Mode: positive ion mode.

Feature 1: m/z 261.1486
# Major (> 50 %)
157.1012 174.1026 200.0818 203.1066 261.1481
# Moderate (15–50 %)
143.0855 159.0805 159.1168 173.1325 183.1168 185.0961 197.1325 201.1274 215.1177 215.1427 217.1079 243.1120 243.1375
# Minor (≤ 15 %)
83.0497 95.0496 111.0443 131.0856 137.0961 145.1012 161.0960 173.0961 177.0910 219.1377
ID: C16H21O3+; most likely C16H20O3 as [M+H]+. No structure assigned. (p = 0.73). It comes off at 6.9 min.
Annotated peaks: 83.0497 = C5H7O+ | 95.0496 = C6H7O+ | 111.0443 = C6H7O2+ | 131.0856 = C10H11+ | 137.0961 = C9H13O+ | 143.0855 = C11H11+ | 157.1012 = C12H13+ | 159.0805 = C11H11O+ | 159.1168 = C12H15+ | 161.0960 = C11H13O+ | 173.0961 = C12H13O+ | 173.1325 = C13H17+ | 177.0910 = C11H13O2+ | 183.1168 = C14H15+ | 185.0961 = C13H13O+ | 197.1325 = C15H17+ | 201.1274 = C14H17O+ | 203.1066 = C13H15O2+ | 215.1427 = C15H19O+ | 219.1377 = C14H19O2+ | 243.1375 = C16H19O2+ | 261.1481 = C16H21O3+ (precursor)

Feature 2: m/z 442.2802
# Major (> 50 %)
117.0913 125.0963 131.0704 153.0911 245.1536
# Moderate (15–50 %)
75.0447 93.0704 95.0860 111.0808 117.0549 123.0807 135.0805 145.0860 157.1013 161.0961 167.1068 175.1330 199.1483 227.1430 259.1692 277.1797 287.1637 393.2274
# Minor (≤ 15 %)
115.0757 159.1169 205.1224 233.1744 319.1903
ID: C23H40NO7+; most likely C23H36O7 as [M+NH4]+. No structure assigned. (p = 0.86). It comes off at 6.9 min.
Annotated peaks: 75.0447 = C3H7O2+ | 93.0704 = C7H9+ | 95.0860 = C7H11+ | 111.0808 = C7H11O+ | 115.0757 = C6H11O2+ | 117.0549 = C5H9O3+ | 117.0913 = C6H13O2+ | 125.0963 = C8H13O+ | 131.0704 = C6H11O3+ | 153.0911 = C9H13O2+ | 157.1013 = C12H13+ | 159.1169 = C12H15+ | 161.0961 = C11H13O+ | 167.1068 = C10H15O2+ | 175.1330 = C9H19O3+ | 199.1483 = C15H19+ | 205.1224 = C13H17O2+ | 227.1430 = C16H19O+ | 233.1744 = C12H25O4+ | 277.1797 = C17H25O3+ | 393.2274 = C22H33O6+

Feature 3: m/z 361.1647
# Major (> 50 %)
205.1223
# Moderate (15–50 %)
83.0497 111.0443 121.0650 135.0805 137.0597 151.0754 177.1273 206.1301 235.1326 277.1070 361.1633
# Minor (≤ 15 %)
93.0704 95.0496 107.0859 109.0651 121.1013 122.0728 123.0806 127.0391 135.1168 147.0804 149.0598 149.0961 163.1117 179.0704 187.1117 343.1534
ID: C20H25O6+; most likely C20H24O6 as [M+H]+. No structure assigned. (p = 0.86). It comes off at 6.9 min.
Annotated peaks: 83.0497 = C5H7O+ | 93.0704 = C7H9+ | 95.0496 = C6H7O+ | 107.0859 = C8H11+ | 109.0651 = C7H9O+ | 111.0443 = C6H7O2+ | 121.0650 = C8H9O+ | 122.0728 = C8H10O+• | 127.0391 = C6H7O3+ | 135.1168 = C10H15+ | 137.0597 = C8H9O2+ | 147.0804 = C10H11O+ | 149.0598 = C9H9O2+ | 151.0754 = C9H11O2+ | 163.1117 = C11H15O+ | 177.1273 = C12H17O+ | 179.0704 = C10H11O3+ | 187.1117 = C13H15O+ | 205.1223 = C13H17O2+ | 206.1301 = C13H18O2+• | 235.1326 = C14H19O3+ | 277.1070 = C15H17O5+ | 343.1534 = C20H23O5+ | 361.1633 = C20H25O6+ (precursor)

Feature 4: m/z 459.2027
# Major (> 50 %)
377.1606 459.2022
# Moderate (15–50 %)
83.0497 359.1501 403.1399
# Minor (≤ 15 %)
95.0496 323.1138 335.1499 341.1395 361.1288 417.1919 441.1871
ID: Precursor loses C4H8 to 403.1399. Tentative formulas, best first: C26H27N4O4+ (88% of fragment height). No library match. It comes off at 7.0 min.

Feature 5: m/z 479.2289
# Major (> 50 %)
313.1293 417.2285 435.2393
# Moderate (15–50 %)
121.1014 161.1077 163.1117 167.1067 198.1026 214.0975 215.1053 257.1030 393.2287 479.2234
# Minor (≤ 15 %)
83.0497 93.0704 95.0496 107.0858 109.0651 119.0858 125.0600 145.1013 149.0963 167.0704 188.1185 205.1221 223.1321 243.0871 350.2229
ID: C26H31N4O5+; most likely C26H30N4O5 as [M+H]+. No structure assigned. (p = 0.84). It comes off at 7.1 min.
Annotated peaks: 83.0497 = C5H7O+ | 93.0704 = C7H9+ | 95.0496 = C6H7O+ | 107.0858 = C8H11+ | 109.0651 = C7H9O+ | 119.0858 = C9H11+ | 125.0600 = C7H9O2+ | 161.1077 = C10H13N2+ | 163.1117 = C11H15O+ | 167.0704 = C9H11O3+ | 167.1067 = C10H15O2+ | 188.1185 = C11H14N3+ | 198.1026 = C12H12N3+ | 205.1221 = C13H17O2+ | 214.0975 = C12H12N3O+ | 215.1053 = C12H13N3O+• | 223.1321 = C13H19O3+ | 243.0871 = C12H11N4O2+ | 257.1030 = C13H13N4O2+ | 313.1293 = C16H17N4O3+ | 350.2229 = C22H28N3O+ | 393.2287 = C23H29N4O2+ | 417.2285 = C25H29N4O2+ | 435.2393 = C25H31N4O3+ | 479.2234 = C26H31N4O5+ (precursor)

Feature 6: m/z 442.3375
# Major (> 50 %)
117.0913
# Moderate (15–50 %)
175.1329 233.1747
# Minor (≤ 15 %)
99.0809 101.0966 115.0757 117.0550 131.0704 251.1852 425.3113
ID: Likely PPG (7), CC(O)COC(C)COC(C)COC(C)COC(C)COC(C)COC(C)CO (C21H44O8, [M+NH4]+). Likely class: Organooxygen compounds. (p = 0.75). It comes off at 7.1 min.
Possible structures for C21H44O8 [M+NH4]+ (probability): PPG (7), CC(O)COC(C)COC(C)COC(C)COC(C)COC(C)COC(C)CO: 75% | CC(O)COCC(C)OCC(C)OCC(C)OCC(C)OCC(C)OCC(C)O: 4% | something else: 21%
Annotated peaks: 99.0809 = C6H11O+ | 101.0966 = C6H13O+ | 115.0757 = C6H11O2+ | 117.0550 = C5H9O3+ | 117.0913 = C6H13O2+ | 131.0704 = C6H11O3+ | 175.1329 = C9H19O3+ | 233.1747 = C12H25O4+ | 251.1852 = C12H27O5+ | 425.3113 = C21H45O8+

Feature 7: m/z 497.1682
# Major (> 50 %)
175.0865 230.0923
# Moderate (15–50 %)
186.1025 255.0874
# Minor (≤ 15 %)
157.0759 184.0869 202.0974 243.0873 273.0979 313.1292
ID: By mass alone: 157.0759 C10H9N2+. Tentative formulas, best first: C25H21N8O4+ (95% of fragment height). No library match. It comes off at 7.2 min.

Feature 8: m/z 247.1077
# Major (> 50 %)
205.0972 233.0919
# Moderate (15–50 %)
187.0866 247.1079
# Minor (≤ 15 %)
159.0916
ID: Tentatively methyl 4,6,7-trimethyl-3-oxoquinoxaline-2-carboxylate, COC(=O)c1nc2cc(C)c(C)cc2n(C)c1=O (C13H14N2O3, [M+H]+). (p = 0.55). It comes off at 7.2 min.
Possible structures for C13H14N2O3 [M+H]+ (probability): methyl 4,6,7-trimethyl-3-oxoquinoxaline-2-carboxylate, COC(=O)c1nc2cc(C)c(C)cc2n(C)c1=O: 55% | something else: 45%
Annotated peaks: 159.0916 = C10H11N2+ | 187.0866 = C11H11N2O+ | 205.0972 = C11H13N2O2+ | 233.0919 = C12H13N2O3+ | 247.1079 = C13H15N2O3+ (precursor)

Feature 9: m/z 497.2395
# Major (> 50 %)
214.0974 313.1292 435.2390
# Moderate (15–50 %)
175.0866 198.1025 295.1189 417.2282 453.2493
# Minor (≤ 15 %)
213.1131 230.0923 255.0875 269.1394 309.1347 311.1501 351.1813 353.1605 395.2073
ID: Best ion formula, uncertain: C26H33N4O6+. This ion alone may not settle the call. (p = 0.76). It comes off at 7.2 min.
Annotated peaks: 175.0866 = C10H11N2O+ | 198.1025 = C12H12N3+ | 214.0974 = C12H12N3O+ | 230.0923 = C12H12N3O2+ | 255.0875 = C13H11N4O2+ | 295.1189 = C16H15N4O2+ | 311.1501 = C17H19N4O2+ | 313.1292 = C16H17N4O3+ | 351.1813 = C20H23N4O2+ | 353.1605 = C19H21N4O3+ | 435.2390 = C25H31N4O3+ | 453.2493 = C25H33N4O4+

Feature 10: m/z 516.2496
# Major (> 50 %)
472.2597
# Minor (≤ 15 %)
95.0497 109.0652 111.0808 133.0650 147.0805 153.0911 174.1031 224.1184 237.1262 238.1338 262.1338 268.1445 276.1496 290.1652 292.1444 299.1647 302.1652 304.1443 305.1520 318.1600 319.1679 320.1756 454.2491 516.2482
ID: Best ion formula, uncertain: C30H34N3O5+. (p = 0.62). It comes off at 7.2 min.
Annotated peaks: 95.0497 = C6H7O+ | 109.0652 = C7H9O+ | 111.0808 = C7H11O+ | 133.0650 = C9H9O+ | 153.0911 = C9H13O2+ | 174.1031 = C10H12N3+ | 224.1184 = C14H14N3+ | 262.1338 = C17H16N3+ | 276.1496 = C18H18N3+ | 290.1652 = C19H20N3+ | 302.1652 = C20H20N3+ | 304.1443 = C19H18N3O+ | 318.1600 = C20H20N3O+ | 319.1679 = C20H21N3O+• | 320.1756 = C20H22N3O+ | 454.2491 = C29H32N3O2+ | 472.2597 = C29H34N3O3+ | 516.2482 = C30H34N3O5+ (precursor)

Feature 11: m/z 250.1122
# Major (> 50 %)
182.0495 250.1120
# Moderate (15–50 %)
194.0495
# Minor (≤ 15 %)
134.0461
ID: Tentatively N-(3-methylbut-2-enyl)-2-methylsulfanyl-7H-purin-6-amine, CSc1nc(NCC=C(C)C)c2[nH]cnc2n1 (C11H15N5S, [M+H]+). (p = 0.61). It comes off at 7.2 min.
Possible structures for C11H15N5S [M+H]+ (probability): N-(3-methylbut-2-enyl)-2-methylsulfanyl-7H-purin-6-amine, CSc1nc(NCC=C(C)C)c2[nH]cnc2n1: 61% | something else: 39%
Annotated peaks: 134.0461 = C5H4N5+ | 182.0495 = C6H8N5S+ | 194.0495 = C7H8N5S+ | 250.1120 = C11H16N5S+ (precursor)

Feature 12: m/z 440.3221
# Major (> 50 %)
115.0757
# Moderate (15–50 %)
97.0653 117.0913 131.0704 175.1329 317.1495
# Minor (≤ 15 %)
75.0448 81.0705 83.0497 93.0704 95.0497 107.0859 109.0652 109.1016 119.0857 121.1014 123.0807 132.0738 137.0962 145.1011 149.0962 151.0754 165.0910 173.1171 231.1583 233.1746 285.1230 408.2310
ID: C21H46NO8+; most likely C21H42O8 as [M+NH4]+. No structure assigned. (p = 0.80). It comes off at 7.3 min.
Annotated peaks: 75.0448 = C3H7O2+ | 83.0497 = C5H7O+ | 95.0497 = C6H7O+ | 97.0653 = C6H9O+ | 107.0859 = C8H11+ | 109.0652 = C7H9O+ | 115.0757 = C6H11O2+ | 117.0913 = C6H13O2+ | 131.0704 = C6H11O3+ | 165.0910 = C10H13O2+ | 173.1171 = C9H17O3+ | 175.1329 = C9H19O3+ | 231.1583 = C12H23O4+ | 233.1746 = C12H25O4+

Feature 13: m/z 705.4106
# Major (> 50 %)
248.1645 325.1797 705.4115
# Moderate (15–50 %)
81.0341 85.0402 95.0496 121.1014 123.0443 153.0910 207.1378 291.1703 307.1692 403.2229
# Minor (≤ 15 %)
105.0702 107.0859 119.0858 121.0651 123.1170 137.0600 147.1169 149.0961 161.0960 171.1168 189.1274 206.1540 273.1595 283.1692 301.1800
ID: By mass alone: 171.1168 C13H15+, 153.0910 C9H13O2+, 147.1169 C11H15+, 137.0600 C8H9O2+, 123.1170 C9H15+, 123.0443 C7H7O2+, 121.0651 C8H9O+, 119.0858 C9H11+, 107.0859 C8H11+, 105.0702 C8H9+, 95.0496 C6H7O+. Tentative formulas, best first: C41H57N2O8+ (90% of fragment height). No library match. It comes off at 7.3 min.

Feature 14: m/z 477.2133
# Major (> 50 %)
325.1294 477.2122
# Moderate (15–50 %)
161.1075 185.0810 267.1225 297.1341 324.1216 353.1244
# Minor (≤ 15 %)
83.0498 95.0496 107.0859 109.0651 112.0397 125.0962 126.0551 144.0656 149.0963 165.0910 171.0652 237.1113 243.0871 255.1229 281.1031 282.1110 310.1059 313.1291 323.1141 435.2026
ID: C26H29N4O5+; most likely C26H28N4O5 as [M+H]+. No structure assigned. (p = 0.81). It comes off at 7.3 min.
Annotated peaks: 83.0498 = C5H7O+ | 95.0496 = C6H7O+ | 107.0859 = C8H11+ | 109.0651 = C7H9O+ | 112.0397 = C5H6NO2+ | 125.0962 = C8H13O+ | 126.0551 = C6H8NO2+ | 144.0656 = C6H10NO3+ | 161.1075 = C10H13N2+ | 165.0910 = C10H13O2+ | 171.0652 = C8H11O4+ | 185.0810 = C9H13O4+ | 237.1113 = C13H17O4+ | 243.0871 = C12H11N4O2+ | 255.1229 = C13H19O5+ | 267.1225 = C14H19O5+ | 281.1031 = C15H13N4O2+ | 282.1110 = C15H14N4O2+• | 297.1341 = C16H17N4O2+ | 310.1059 = C16H14N4O3+• | 313.1291 = C16H17N4O3+ | 323.1141 = C17H15N4O3+ | 324.1216 = C17H16N4O3+• | 325.1294 = C17H17N4O3+ | 353.1244 = C18H17N4O4+ | 435.2026 = C24H27N4O4+ | 477.2122 = C26H29N4O5+ (precursor)

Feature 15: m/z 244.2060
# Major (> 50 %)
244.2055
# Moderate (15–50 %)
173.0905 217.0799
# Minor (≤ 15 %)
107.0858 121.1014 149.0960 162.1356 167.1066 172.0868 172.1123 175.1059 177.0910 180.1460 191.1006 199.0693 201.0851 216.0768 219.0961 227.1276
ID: No confident formula. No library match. It comes off at 7.4 min.

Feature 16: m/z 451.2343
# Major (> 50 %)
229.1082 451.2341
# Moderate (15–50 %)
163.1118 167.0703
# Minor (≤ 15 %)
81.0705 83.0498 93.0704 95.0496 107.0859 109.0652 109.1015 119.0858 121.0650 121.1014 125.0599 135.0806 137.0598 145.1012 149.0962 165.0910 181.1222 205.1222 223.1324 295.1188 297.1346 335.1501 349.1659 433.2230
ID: Best ion formula, uncertain: C25H31N4O4+. This ion alone may not settle the call. (p = 0.69). It comes off at 7.4 min.
Annotated peaks: 81.0705 = C6H9+ | 83.0498 = C5H7O+ | 93.0704 = C7H9+ | 95.0496 = C6H7O+ | 107.0859 = C8H11+ | 109.0652 = C7H9O+ | 109.1015 = C8H13+ | 119.0858 = C9H11+ | 121.0650 = C8H9O+ | 125.0599 = C7H9O2+ | 137.0598 = C8H9O2+ | 163.1118 = C11H15O+ | 165.0910 = C10H13O2+ | 167.0703 = C9H11O3+ | 181.1222 = C11H17O2+ | 205.1222 = C13H17O2+ | 223.1324 = C13H19O3+ | 229.1082 = C12H13N4O+ | 295.1188 = C16H15N4O2+ | 297.1346 = C16H17N4O2+ | 335.1501 = C19H19N4O2+ | 349.1659 = C20H21N4O2+ | 433.2230 = C25H29N4O3+ | 451.2341 = C25H31N4O4+ (precursor)

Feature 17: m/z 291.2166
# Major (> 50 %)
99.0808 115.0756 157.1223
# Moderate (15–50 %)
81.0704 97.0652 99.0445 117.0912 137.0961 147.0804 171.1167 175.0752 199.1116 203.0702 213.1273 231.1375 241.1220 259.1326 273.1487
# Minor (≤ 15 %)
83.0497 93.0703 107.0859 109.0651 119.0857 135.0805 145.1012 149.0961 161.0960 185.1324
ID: C15H31O5+; most likely C15H30O5 as [M+H]+. No structure assigned. (p = 0.80). It comes off at 7.4 min.
Annotated peaks: 81.0704 = C6H9+ | 83.0497 = C5H7O+ | 93.0703 = C7H9+ | 97.0652 = C6H9O+ | 99.0445 = C5H7O2+ | 99.0808 = C6H11O+ | 107.0859 = C8H11+ | 109.0651 = C7H9O+ | 115.0756 = C6H11O2+ | 117.0912 = C6H13O2+ | 119.0857 = C9H11+ | 137.0961 = C9H13O+ | 147.0804 = C10H11O+ | 157.1223 = C9H17O2+

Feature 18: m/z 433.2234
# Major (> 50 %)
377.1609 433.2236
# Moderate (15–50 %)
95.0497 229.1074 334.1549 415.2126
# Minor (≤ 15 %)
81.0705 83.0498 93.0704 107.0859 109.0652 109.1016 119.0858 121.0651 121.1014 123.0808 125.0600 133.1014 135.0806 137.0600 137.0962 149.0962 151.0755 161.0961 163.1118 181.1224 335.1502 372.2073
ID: C25H29N4O3+; most likely C25H28N4O3 as [M+H]+. No structure assigned. (p = 0.84). It comes off at 7.5 min.
Annotated peaks: 81.0705 = C6H9+ | 83.0498 = C5H7O+ | 93.0704 = C7H9+ | 95.0497 = C6H7O+ | 107.0859 = C8H11+ | 109.0652 = C7H9O+ | 109.1016 = C8H13+ | 119.0858 = C9H11+ | 121.0651 = C8H9O+ | 125.0600 = C7H9O2+ | 137.0600 = C8H9O2+ | 137.0962 = C9H13O+ | 151.0755 = C9H11O2+ | 161.0961 = C11H13O+ | 163.1118 = C11H15O+ | 181.1224 = C11H17O2+ | 334.1549 = C20H20N3O2+ | 335.1502 = C19H19N4O2+ | 372.2073 = C24H26N3O+ | 377.1609 = C21H21N4O3+ | 415.2126 = C25H27N4O2+ | 433.2236 = C25H29N4O3+ (precursor)

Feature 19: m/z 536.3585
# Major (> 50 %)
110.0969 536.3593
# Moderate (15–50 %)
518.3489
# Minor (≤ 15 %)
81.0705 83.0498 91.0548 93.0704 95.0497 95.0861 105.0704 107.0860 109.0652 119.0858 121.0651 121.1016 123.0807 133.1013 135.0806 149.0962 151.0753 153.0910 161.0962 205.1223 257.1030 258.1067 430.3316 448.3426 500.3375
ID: C30H50NO7+; most likely C30H49NO7 as [M+H]+. No structure assigned. (p = 0.72). It comes off at 7.5 min.
Annotated peaks: 81.0705 = C6H9+ | 83.0498 = C5H7O+ | 91.0548 = C7H7+ | 93.0704 = C7H9+ | 95.0497 = C6H7O+ | 95.0861 = C7H11+ | 105.0704 = C8H9+ | 107.0860 = C8H11+ | 109.0652 = C7H9O+ | 110.0969 = C7H12N+ | 119.0858 = C9H11+ | 121.0651 = C8H9O+ | 151.0753 = C9H11O2+ | 153.0910 = C9H13O2+ | 161.0962 = C11H13O+ | 205.1223 = C13H17O2+ | 430.3316 = C27H44NO3+ | 448.3426 = C27H46NO4+ | 500.3375 = C30H46NO5+ | 518.3489 = C30H48NO6+ | 536.3593 = C30H50NO7+ (precursor)

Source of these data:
Source given for the study: Bacillariophyta
Acquired on: Q Exactive
Preparation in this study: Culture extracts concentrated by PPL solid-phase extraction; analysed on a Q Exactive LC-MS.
Extract: PPL solid-phase extraction
Title: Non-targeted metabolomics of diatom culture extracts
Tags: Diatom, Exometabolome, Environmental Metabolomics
